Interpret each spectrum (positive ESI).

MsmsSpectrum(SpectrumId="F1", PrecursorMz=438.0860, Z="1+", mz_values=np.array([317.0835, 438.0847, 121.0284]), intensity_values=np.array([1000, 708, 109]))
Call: Tentative composition C14H25NNaO9S2+. Another ion of the same compound would help confirm this. Elutes at 65 s.

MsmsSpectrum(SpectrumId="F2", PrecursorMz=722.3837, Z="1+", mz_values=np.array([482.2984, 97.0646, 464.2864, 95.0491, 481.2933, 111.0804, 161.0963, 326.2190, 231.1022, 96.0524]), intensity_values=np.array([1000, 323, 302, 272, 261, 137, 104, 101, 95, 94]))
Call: Composition C38H57O13+; not identified further. What was isolated is the M+1 isotope of that ion. Elutes at 225 s.

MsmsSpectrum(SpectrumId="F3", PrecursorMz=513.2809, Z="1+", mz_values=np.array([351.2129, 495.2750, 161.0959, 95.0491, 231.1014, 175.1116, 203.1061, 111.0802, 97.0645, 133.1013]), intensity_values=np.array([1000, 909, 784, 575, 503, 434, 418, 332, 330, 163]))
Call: Low-mass fragments fit 111.0802 C7H11O+, 97.0645 C6H9O+, 95.0491 C6H7O+. Elutes at 189 s.

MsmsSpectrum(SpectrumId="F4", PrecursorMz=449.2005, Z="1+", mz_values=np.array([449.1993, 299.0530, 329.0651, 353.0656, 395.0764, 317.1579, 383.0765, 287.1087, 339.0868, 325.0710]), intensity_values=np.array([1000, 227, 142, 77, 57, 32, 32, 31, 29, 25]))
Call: Losses from the precursor: C5H8O4 to 317.1579. Elutes at 135 s.

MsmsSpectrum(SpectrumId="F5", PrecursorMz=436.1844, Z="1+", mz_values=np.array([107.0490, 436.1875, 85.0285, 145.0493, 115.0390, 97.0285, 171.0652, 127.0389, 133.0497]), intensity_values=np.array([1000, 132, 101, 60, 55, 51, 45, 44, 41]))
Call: Low-mass fragments fit 145.0493 C6H9O4+, 107.0490 C7H7O+, 85.0285 C4H5O2+. Candidate ion formulas, none certain: C17H31N3O8P+ 0.16. Elutes at 85 s.

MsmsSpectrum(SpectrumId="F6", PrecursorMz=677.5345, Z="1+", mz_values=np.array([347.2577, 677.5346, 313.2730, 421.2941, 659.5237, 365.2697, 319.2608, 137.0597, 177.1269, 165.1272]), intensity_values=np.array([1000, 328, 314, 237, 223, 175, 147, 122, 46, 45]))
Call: Losses from the precursor: H2O to 659.5237. Assigned ions: 659.5237 C41H71O6+, 421.2941 C25H41O5+, 347.2577 C22H35O3+, 313.2730 C19H37O3+. Tentative composition C41H73O7+. Elutes at 395 s.

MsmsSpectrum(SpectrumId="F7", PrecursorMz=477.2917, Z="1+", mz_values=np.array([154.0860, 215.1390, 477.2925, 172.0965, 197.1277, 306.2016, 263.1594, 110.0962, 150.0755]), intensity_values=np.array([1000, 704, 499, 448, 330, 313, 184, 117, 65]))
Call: Low-mass fragments fit 172.0965 C8H14NO3+, 154.0860 C8H12NO2+, 110.0962 C7H12N+. Candidate ion formulas, none certain: C21H41N4O8+ 0.23. Elutes at 35 s.

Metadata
Sample origin: Cucumis melo and Bacillus subtilis
Mass spectrometer: Q Exactive
Study design: Melon (Cucumis melo) seeds were inoculated with Bacillus and Pseudomonas strains and the roots sampled after 5 days to study promotion of seed germination. Wild-type, biosynthetic and biofilm mutant strains and a triple mutant were compared with uninoculated controls along root positions.
Preparation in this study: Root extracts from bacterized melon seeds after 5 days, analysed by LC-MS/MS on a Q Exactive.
Strain: FZB42
Material: seed root
Genotype: fen knockout
Time: 5 days
Setting: root position: inicio
Project: Bacterized roots 3
